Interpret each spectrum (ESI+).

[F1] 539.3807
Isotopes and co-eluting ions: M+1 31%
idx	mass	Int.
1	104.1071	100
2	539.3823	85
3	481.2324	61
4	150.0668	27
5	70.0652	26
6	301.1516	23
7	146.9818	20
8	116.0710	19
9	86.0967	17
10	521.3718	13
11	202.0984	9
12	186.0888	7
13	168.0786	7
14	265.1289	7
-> Losses from the precursor: H2O to 521.3718. Low-mass fragments fit 116.0710 C5H10NO2+, 104.1071 C5H14NO+, 86.0967 C5H12N+, 70.0652 C4H8N+. Often a marker: 104.1071 (choline), 70.0652 (proline immonium); isomers are possible. Formula: undetermined. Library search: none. Elutes at 904 s. CE 32.

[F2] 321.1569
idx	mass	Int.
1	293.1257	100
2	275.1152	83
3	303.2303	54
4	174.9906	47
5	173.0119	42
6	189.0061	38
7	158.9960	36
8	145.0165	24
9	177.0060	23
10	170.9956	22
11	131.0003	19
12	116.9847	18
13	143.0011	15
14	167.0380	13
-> Losses from the precursor: C2H4 to 293.1257, C2H6O to 275.1152. Formula: undetermined. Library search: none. The spectrum may be mixed. Elutes at 909 s. CE 32.

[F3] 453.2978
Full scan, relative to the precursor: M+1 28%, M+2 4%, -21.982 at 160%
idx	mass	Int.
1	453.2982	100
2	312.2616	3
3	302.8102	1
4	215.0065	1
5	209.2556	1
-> The ion is C27H42NaO4+. This ion alone may not settle the call. Elutes at 912 s. CE 32.

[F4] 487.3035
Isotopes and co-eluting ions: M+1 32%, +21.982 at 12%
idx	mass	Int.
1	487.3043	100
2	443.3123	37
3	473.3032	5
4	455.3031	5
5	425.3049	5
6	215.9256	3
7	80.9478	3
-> Ion C27H44NaO6+, likely [M+Na]+ of C27H44O6; structure open. Elutes at 902 s. CE 32.
Peaks:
- m/z 443.3123 C26H44NaO4+
- m/z 487.3043 C27H44NaO6+ (precursor)

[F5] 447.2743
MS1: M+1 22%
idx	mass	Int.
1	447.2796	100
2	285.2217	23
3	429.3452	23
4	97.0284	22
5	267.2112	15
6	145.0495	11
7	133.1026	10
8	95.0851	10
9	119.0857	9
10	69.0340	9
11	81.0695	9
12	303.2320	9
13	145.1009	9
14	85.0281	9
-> Losses from the precursor: C6H10O5 to 285.2217, C6H12O6 to 267.2112. Low-mass fragments fit 145.1009 C11H13+, 145.0495 C6H9O4+, 119.0857 C9H11+, 97.0284 C5H5O2+, 95.0851 C7H11+, 85.0281 C4H5O2+, 81.0695 C6H9+, 69.0340 C4H5O+. Formula: undetermined. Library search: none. Elutes at 910 s. CE 32.

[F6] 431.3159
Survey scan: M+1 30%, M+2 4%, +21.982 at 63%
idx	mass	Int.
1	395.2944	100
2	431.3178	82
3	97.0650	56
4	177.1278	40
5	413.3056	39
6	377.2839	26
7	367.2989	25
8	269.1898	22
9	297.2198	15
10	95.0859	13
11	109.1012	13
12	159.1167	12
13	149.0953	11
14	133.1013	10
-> Likely CC(CCCC(C)C1CCC2C3C(O)CC4=CC(=O)CCC4(C)C3CCC12C)C(=O)O (C27H42O4, [M+H]+). Elutes at 912 s. CE 32.
Peaks:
- m/z 95.0859 C7H11+
- m/z 97.0650 C6H9O+
- m/z 109.1012 C8H13+
- m/z 133.1013 C10H13+
- m/z 149.0953 C10H13O+
- m/z 159.1167 C12H15+
- m/z 177.1278 C12H17O+
- m/z 269.1898 C19H25O+
- m/z 367.2989 C26H39O+
- m/z 377.2839 C27H37O+
- m/z 395.2944 C27H39O2+
- m/z 413.3056 C27H41O3+
- m/z 431.3178 C27H43O4+ (precursor)
Possible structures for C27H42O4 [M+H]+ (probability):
- CC(CCCC(C)C1CCC2C3C(O)CC4=CC(=O)CCC4(C)C3CCC12C)C(=O)O (85%)
- CC(CCCC(C)C1C(O)CC2C3CC=C4CC(=O)CCC4(C)C3CCC21C)C(=O)O (3%)
- something else (12%)

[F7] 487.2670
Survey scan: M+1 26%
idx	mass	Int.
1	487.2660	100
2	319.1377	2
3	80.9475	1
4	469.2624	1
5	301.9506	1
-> Best ion formula, uncertain: C26H40NaO7+. A better scan would help confirm this. Elutes at 914 s. CE 32.

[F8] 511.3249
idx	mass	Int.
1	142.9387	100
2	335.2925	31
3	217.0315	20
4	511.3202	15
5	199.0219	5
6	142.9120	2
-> Losses from the precursor: C6H8O6 to 335.2925. Formula candidates: C23H52N4O2PS2+ 0.17. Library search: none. The spectrum may be mixed. Elutes at 899 s. CE 32.

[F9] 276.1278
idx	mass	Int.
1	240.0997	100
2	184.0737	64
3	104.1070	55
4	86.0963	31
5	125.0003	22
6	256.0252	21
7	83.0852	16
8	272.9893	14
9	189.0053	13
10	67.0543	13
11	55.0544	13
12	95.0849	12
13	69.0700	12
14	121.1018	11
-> Low-mass fragments fit 121.1018 C9H13+, 104.1070 C5H14NO+, 86.0963 C5H12N+, 83.0852 C6H11+, 69.0700 C5H9+, 67.0543 C5H7+, 55.0544 C4H7+. Often a marker: 104.1070 (choline); isomers are possible. Formula: undetermined. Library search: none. The spectrum may be mixed. Elutes at 911 s. CE 32.

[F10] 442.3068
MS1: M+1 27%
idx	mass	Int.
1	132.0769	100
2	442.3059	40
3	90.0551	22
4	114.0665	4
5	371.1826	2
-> Best ion formula, uncertain: C26H40N3O3+. Class: Carboxylic acids and derivatives. Elutes at 910 s. CE 32.
Peaks:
- m/z 90.0551 C3H8NO2+
- m/z 132.0769 C4H10N3O2+
- m/z 442.3059 C26H40N3O3+ (precursor)

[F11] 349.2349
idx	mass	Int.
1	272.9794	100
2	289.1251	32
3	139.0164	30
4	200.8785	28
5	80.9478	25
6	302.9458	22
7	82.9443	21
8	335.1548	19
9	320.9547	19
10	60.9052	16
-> Best ion formula, uncertain: C19H34NaO4+. This ion alone may not settle the call. The spectrum may be mixed. Elutes at 913 s. CE 32.

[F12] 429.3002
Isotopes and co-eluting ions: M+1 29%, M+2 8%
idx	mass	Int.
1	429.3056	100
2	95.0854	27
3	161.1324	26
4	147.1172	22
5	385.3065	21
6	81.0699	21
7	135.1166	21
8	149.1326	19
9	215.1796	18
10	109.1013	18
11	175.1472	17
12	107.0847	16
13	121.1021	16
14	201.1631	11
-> Formula candidates: C27H41O4+ 0.57. Assuming C27H41O4+: fragment formulas: 215.1796 C16H23+, 201.1631 C15H21+, 161.1324 C12H17+, 149.1326 C11H17+, 147.1172 C11H15+, 135.1166 C10H15+, 121.1021 C9H13+, 109.1013 C8H13+, 107.0847 C8H11+, 95.0854 C7H11+, 81.0699 C6H9+. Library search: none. Elutes at 902 s. CE 32.

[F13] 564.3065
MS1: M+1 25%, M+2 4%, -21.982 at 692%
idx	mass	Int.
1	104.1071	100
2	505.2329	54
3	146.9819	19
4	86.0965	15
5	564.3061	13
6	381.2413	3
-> Tentatively the lipid LPC 20:5 (C28H48NO7P, [M+Na]+). Elutes at 903 s. CE 32.
Peaks:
- m/z 86.0965 C5H12N+
- m/z 104.1071 C5H14NO+
- m/z 146.9819 C2H5NaO4P+
- m/z 505.2329 C25H39NaO7P+
- m/z 564.3061 C28H48NNaO7P+ (precursor)

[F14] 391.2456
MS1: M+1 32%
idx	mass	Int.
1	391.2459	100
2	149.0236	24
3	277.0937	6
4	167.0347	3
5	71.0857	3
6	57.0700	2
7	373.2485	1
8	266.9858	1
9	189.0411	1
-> Low-mass fragments fit 71.0857 C5H11+, 57.0700 C4H9+. Formula: undetermined. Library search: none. Elutes at 905 s. CE 32.

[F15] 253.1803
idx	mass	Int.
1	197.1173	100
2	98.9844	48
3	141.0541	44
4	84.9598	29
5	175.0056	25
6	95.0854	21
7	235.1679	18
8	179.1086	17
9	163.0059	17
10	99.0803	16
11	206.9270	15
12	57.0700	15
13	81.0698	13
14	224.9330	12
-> Best ion formula, uncertain: C15H25O3+. The spectrum may be mixed. Elutes at 891 s. CE 32.
Peaks:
- m/z 57.0700 C4H9+
- m/z 81.0698 C6H9+
- m/z 95.0854 C7H11+
- m/z 99.0803 C6H11O+
- m/z 141.0541 C7H9O3+
- m/z 197.1173 C11H17O3+

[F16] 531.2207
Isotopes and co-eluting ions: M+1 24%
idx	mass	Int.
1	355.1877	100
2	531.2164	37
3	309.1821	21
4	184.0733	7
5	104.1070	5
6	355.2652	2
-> Ion C26H36NaO10+, likely [M+Na]+ of C26H36O10; structure open. Elutes at 907 s. CE 32.
Peaks:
- m/z 309.1821 C19H26NaO2+
- m/z 355.1877 C20H28NaO4+
- m/z 531.2164 C26H36NaO10+ (precursor)

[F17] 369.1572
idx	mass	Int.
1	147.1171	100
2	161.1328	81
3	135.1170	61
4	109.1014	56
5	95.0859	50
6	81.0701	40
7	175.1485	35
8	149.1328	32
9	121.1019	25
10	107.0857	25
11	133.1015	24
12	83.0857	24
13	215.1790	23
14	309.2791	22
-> Low-mass fragments fit 161.1328 C12H17+, 149.1328 C11H17+, 147.1171 C11H15+, 135.1170 C10H15+, 133.1015 C10H13+, 109.1014 C8H13+, 107.0857 C8H11+, 95.0859 C7H11+, 83.0857 C6H11+, 81.0701 C6H9+. Formula candidates: C18H26ClN2O4+ 0.17. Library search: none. The spectrum may be mixed. Elutes at 897 s. CE 32.

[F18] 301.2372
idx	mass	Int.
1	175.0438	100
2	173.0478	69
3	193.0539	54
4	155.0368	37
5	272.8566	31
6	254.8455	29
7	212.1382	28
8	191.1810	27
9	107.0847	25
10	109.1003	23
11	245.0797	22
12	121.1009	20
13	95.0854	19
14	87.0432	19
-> Low-mass fragments fit 95.0854 C7H11+. Formula: undetermined. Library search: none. The spectrum may be mixed. Elutes at 899 s. CE 32.

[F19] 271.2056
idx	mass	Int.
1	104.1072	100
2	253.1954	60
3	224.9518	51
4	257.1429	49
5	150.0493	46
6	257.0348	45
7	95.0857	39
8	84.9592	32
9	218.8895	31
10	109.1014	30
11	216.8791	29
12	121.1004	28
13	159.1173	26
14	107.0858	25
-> Losses from the precursor: H2O to 253.1954. Low-mass fragments fit 159.1173 C12H15+, 109.1014 C8H13+, 107.0858 C8H11+, 95.0857 C7H11+. Formula: undetermined. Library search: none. The spectrum may be mixed. Elutes at 903 s. CE 32.

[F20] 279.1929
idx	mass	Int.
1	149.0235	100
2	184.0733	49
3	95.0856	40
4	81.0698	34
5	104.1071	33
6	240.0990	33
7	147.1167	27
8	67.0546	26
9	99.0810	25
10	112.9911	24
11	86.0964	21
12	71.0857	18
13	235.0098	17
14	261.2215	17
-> Low-mass fragments fit 104.1071 C5H14NO+, 99.0810 C6H11O+, 95.0856 C7H11+, 86.0964 C5H12N+, 81.0698 C6H9+, 71.0857 C5H11+, 67.0546 C5H7+. Often a marker: 104.1071 (choline); isomers are possible. Formula: undetermined. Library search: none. The spectrum may be mixed. Elutes at 901 s. CE 32.

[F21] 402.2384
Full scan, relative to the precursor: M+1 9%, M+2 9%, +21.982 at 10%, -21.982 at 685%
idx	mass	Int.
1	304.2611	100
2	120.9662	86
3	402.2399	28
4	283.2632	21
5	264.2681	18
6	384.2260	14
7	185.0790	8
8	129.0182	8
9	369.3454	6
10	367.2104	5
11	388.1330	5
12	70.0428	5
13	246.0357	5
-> Likely the lipid SPBP 18:1;O2 (C18H38NO5P, [M+Na]+). Elutes at 905 s. CE 32.

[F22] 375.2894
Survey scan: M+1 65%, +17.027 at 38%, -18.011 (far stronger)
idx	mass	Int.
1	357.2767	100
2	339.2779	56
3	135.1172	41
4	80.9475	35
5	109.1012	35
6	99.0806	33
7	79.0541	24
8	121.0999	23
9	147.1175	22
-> Low-mass fragments fit 147.1175 C11H15+, 135.1172 C10H15+, 109.1012 C8H13+, 99.0806 C6H11O+, 79.0541 C6H7+. Formula: undetermined. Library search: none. Elutes at 905 s. CE 32.

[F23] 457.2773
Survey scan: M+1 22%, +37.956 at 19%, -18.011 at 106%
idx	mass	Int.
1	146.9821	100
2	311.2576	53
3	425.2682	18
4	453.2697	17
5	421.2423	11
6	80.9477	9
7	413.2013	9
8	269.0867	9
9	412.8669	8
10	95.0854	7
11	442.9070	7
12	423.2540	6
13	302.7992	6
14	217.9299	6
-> Low-mass fragments fit 95.0854 C7H11+. Formula: undetermined. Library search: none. Elutes at 912 s. CE 32.

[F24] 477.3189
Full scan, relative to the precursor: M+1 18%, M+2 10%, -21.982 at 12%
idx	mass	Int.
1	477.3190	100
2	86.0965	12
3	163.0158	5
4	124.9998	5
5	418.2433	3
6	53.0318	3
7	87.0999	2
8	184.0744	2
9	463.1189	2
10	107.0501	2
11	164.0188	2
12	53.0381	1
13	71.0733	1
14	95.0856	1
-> Low-mass fragments fit 95.0856 C7H11+, 86.0965 C5H12N+, 53.0381 C4H5+. Formula: undetermined. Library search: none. Elutes at 909 s. CE 32.

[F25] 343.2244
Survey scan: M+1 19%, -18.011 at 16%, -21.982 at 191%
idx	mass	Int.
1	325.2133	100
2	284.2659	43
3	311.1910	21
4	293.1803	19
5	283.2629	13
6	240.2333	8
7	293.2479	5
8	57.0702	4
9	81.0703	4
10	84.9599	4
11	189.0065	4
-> Best ion formula, uncertain: C20H32NaO3+. A better scan would help confirm this. Elutes at 911 s. CE 32.
Peaks:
- m/z 57.0702 C4H9+
- m/z 81.0703 C6H9+
- m/z 325.2133 C20H30NaO2+

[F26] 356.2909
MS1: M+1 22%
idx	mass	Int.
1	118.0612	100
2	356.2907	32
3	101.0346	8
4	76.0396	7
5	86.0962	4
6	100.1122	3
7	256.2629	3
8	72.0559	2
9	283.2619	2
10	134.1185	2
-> Formula candidates: C19H38N3O3+ 0.69. The first would be C19H37N3O3 as [M+H]+. Assuming C19H38N3O3+: main product ions: 118.0612 C3H8N3O2+, 101.0346 C3H5N2O2+, 86.0962 C5H12N+, 76.0396 C2H6NO2+. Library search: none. Elutes at 912 s. CE 32.

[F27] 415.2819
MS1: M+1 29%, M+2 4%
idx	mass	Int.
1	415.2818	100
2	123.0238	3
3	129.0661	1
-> [M+Na]+ of C24H40O4; probably ChenoDeoxyCholic acid, CC(CCC(=O)O)C1CCC2C3C(O)CC4CC(O)CCC4(C)C3CCC12C or a near isomer. Class: Steroids and steroid derivatives. This ion alone may not settle the call. Elutes at 903 s. CE 32.

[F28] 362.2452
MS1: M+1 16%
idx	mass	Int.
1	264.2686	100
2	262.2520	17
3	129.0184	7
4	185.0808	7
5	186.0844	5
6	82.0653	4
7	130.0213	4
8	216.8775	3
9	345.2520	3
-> Likely the lipid SPBP 18:1;O2 (C18H38NO5P, [M+H-H2O]+). Elutes at 906 s. CE 32.
Peaks:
- m/z 82.0653 C5H8N+
- m/z 264.2686 C18H34N+

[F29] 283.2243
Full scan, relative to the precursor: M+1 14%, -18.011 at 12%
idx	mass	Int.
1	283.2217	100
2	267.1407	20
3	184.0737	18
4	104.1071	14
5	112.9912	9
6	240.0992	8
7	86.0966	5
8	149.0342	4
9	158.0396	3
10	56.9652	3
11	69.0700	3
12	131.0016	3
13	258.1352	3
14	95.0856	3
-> Low-mass fragments fit 104.1071 C5H14NO+, 69.0700 C5H9+. Often a marker: 104.1071 (choline); isomers are possible. Formula: undetermined. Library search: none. Elutes at 909 s. CE 32.

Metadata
Source: Homo sapiens
Acquired on: Thermo Q Exactive HF-X Orbitrap
Preparation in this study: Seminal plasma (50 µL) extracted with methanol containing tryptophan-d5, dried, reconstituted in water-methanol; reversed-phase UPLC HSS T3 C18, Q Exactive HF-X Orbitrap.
Material: NIST SRM 1950 blood plasma
Run type: standard
Sample: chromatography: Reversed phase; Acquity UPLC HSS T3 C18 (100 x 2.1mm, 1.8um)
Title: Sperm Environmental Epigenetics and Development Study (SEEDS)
